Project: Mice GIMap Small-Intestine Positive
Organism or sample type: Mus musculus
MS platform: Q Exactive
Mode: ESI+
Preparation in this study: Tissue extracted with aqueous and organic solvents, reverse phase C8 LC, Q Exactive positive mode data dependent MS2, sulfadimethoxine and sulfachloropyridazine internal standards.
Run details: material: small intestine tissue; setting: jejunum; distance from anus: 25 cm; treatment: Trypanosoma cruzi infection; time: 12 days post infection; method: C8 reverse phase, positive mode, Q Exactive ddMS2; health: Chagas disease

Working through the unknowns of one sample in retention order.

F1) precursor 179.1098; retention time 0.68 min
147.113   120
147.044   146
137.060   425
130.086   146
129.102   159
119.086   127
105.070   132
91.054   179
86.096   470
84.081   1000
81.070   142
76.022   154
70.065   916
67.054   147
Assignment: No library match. No confident formula.

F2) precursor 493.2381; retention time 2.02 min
493.236   1000 C20H34N6NaO7+ (precursor)
396.184   168
350.180   149 C14H25N5NaO4+
325.148   253 C12H22N4NaO5+
279.143   285 C11H20N4NaO3+
165.100   208 C7H14N2NaO+
136.062   96 C5H6N5+
129.102   202 C6H13N2O+
110.071   93 C5H8N3+
102.055   89 C4H8NO2+
84.081   599 C5H10N+
84.044   260 C4H6NO+
72.081   152 C4H10N+
70.065   522 C4H8N+
Assignment: Likely formula C20H34N6O7 ([M+Na]+, ion C20H34N6NaO7+). A better scan would help confirm this.

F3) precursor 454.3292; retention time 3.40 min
313.274   292 C19H37O3+
244.263   157 C15H34NO+
169.026   850 C4H10O5P+
166.086   354 C9H12NO2+
120.081   742 C8H10N+
113.000   1000 CH6O4P+
98.984   393 H4O4P+
85.101   170 C6H13+
85.028   156 C4H5O2+
75.044   352 C3H7O2+
71.086   364 C5H11+
62.060   249 C2H8NO+
57.070   510 C4H9+
57.034   195 C3H5O+
Assignment: A weak lead: LPE O-17:0, C22H48NO6P, [M+H]+.

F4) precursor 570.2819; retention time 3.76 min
516.187   284
465.235   319
385.274   994 C25H37O3+
117.070   292 C9H9+
106.050   488 C3H8NO3+
98.984   791 H4O4P+
95.086   320 C7H11+
93.070   440 C7H9+
91.054   653 C7H7+
88.039   1000 C3H6NO2+
86.096   392 C5H12N+
79.054   402 C6H7+
67.054   459 C5H7+
60.045   420 C2H6NO+
Assignment: A weak lead: LPS 22:6, C28H44NO9P, [M+H]+.

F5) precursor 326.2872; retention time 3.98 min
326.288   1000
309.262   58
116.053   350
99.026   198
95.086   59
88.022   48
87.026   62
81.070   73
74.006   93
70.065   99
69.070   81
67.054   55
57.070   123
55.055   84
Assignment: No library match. Candidate ion formulas, none certain: C20H40NS+ 0.42. Neutral losses: NH3 to 309.262. By mass alone: 95.086 C7H11+, 81.070 C6H9+, 70.065 C4H8N+, 69.070 C5H9+, 67.054 C5H7+, 57.070 C4H9+, 55.055 C4H7+. Possible markers: 70.065 (proline immonium).

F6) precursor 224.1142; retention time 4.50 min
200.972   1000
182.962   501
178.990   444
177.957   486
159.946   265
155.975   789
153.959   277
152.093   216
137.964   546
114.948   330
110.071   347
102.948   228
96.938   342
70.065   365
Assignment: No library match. No confident formula. By mass alone: 152.093 C6H10N5+, 110.071 C5H8N3+, 70.065 C4H8N+. Possible markers: 110.071 (histidine immonium), 70.065 (proline immonium).

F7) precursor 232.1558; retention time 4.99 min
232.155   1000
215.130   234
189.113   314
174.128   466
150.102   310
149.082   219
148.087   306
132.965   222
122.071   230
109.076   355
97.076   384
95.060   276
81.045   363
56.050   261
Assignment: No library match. Candidate ion formulas, none certain: C12H18N5+ 0.88. Assuming C12H18N5+: peaks explained: 215.130 C12H15N4+, 189.113 C10H13N4+, 150.102 C8H12N3+, 149.082 C7H9N4+, 148.087 C8H10N3+, 122.071 C6H8N3+, 109.076 C6H9N2+, 97.076 C5H9N2+, 95.060 C5H7N2+, 81.045 C4H5N2+, 56.050 C3H6N+. Neutral losses: NH3 to 215.130.

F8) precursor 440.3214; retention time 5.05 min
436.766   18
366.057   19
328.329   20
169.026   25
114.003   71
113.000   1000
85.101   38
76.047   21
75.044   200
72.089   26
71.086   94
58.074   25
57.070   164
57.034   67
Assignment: Likely formula C22H47O6P ([M+H]+, ion C22H48O6P+). The selected precursor is its M+1 isotope peak.

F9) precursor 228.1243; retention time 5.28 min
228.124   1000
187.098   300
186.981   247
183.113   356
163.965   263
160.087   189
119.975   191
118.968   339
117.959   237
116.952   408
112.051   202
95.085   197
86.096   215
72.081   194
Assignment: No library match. No confident formula. By mass alone: 160.087 C9H10N3+, 95.085 C7H11+, 86.096 C5H12N+, 72.081 C4H10N+. Possible markers: 86.096 (leucine or isoleucine immonium).

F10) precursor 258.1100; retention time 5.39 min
258.110   260 C8H21NO6P+ (precursor)
217.033   53
216.124   42
215.017   41
189.002   58
184.073   106 C5H15NO4P+ (loss of C3H6O2)
175.098   46
125.000   212 C2H6O4P+
110.071   50
104.107   1000 C5H14NO+
95.060   39
86.096   178 C5H12N+
70.065   47 C4H8N+
60.081   64 C3H10N+
Assignment: Best ion formula, uncertain: C8H21NO6P+. Likely class: Glycerophospholipids. This ion alone may not settle the call.

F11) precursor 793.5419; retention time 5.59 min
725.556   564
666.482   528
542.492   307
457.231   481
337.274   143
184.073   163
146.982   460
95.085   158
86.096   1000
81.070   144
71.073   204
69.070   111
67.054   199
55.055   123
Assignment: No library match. No confident formula. By mass alone: 95.085 C7H11+, 86.096 C5H12N+, 81.070 C6H9+, 69.070 C5H9+, 67.054 C5H7+, 55.055 C4H7+.

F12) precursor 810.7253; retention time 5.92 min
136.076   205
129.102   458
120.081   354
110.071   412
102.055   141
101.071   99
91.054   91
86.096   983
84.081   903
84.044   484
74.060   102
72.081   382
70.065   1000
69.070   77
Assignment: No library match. No confident formula. By mass alone: 136.076 C8H10NO+, 129.102 C6H13N2O+, 120.081 C8H10N+, 110.071 C5H8N3+, 102.055 C4H8NO2+, 101.071 C4H9N2O+, 91.054 C7H7+, 86.096 C5H12N+, 84.081 C5H10N+, 84.044 C4H6NO+, 74.060 C3H8NO+, 72.081 C4H10N+, 70.065 C4H8N+, 69.070 C5H9+. Possible markers: 136.076 (tyrosine immonium), 120.081 (phenylalanine immonium), 110.071 (histidine immonium).

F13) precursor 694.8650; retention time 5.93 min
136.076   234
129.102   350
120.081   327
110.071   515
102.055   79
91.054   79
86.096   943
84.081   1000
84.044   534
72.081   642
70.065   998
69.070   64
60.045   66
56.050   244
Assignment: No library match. No confident formula. By mass alone: 136.076 C8H10NO+, 129.102 C6H13N2O+, 120.081 C8H10N+, 110.071 C5H8N3+, 102.055 C4H8NO2+, 91.054 C7H7+, 86.096 C5H12N+, 84.081 C5H10N+, 84.044 C4H6NO+, 72.081 C4H10N+, 70.065 C4H8N+, 69.070 C5H9+, 60.045 C2H6NO+, 56.050 C3H6N+. Possible markers: 136.076 (tyrosine immonium), 120.081 (phenylalanine immonium), 110.071 (histidine immonium).

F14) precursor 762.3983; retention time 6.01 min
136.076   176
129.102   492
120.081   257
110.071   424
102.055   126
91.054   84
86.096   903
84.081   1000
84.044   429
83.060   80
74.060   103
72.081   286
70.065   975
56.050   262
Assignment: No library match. No confident formula. By mass alone: 136.076 C8H10NO+, 129.102 C6H13N2O+, 120.081 C8H10N+, 110.071 C5H8N3+, 102.055 C4H8NO2+, 91.054 C7H7+, 86.096 C5H12N+, 84.081 C5H10N+, 84.044 C4H6NO+, 83.060 C4H7N2+, 74.060 C3H8NO+, 72.081 C4H10N+, 70.065 C4H8N+, 56.050 C3H6N+. Possible markers: 136.076 (tyrosine immonium), 120.081 (phenylalanine immonium), 110.071 (histidine immonium).

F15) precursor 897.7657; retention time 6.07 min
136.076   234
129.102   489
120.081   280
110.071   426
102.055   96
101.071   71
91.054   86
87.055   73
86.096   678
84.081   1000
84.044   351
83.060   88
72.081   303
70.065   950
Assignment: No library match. No confident formula. By mass alone: 136.076 C8H10NO+, 129.102 C6H13N2O+, 120.081 C8H10N+, 110.071 C5H8N3+, 102.055 C4H8NO2+, 101.071 C4H9N2O+, 91.054 C7H7+, 87.055 C3H7N2O+, 86.096 C5H12N+, 84.081 C5H10N+, 84.044 C4H6NO+, 83.060 C4H7N2+, 72.081 C4H10N+, 70.065 C4H8N+. Possible markers: 136.076 (tyrosine immonium), 120.081 (phenylalanine immonium), 110.071 (histidine immonium).

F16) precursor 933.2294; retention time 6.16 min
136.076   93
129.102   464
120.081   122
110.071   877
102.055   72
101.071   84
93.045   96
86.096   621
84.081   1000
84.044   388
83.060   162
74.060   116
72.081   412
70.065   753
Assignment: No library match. No confident formula. By mass alone: 136.076 C8H10NO+, 129.102 C6H13N2O+, 120.081 C8H10N+, 110.071 C5H8N3+, 102.055 C4H8NO2+, 101.071 C4H9N2O+, 93.045 C5H5N2+, 86.096 C5H12N+, 84.081 C5H10N+, 84.044 C4H6NO+, 83.060 C4H7N2+, 74.060 C3H8NO+, 72.081 C4H10N+, 70.065 C4H8N+. Possible markers: 110.071 (histidine immonium), 86.096 (leucine or isoleucine immonium), 84.081 (lysine or pipecolate immonium).

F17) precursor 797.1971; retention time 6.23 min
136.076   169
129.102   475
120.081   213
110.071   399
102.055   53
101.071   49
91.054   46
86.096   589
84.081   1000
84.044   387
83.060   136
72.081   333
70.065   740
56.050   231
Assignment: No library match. No confident formula. By mass alone: 136.076 C8H10NO+, 129.102 C6H13N2O+, 120.081 C8H10N+, 110.071 C5H8N3+, 102.055 C4H8NO2+, 86.096 C5H12N+, 84.081 C5H10N+, 84.044 C4H6NO+, 83.060 C4H7N2+, 72.081 C4H10N+, 70.065 C4H8N+, 56.050 C3H6N+. Possible markers: 136.076 (tyrosine immonium), 120.081 (phenylalanine immonium), 110.071 (histidine immonium).

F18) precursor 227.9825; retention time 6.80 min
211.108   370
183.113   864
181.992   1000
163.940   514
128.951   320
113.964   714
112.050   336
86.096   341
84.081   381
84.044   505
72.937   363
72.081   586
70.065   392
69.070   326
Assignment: Likely inorganic or metal-containing ion. A better scan would help confirm this.
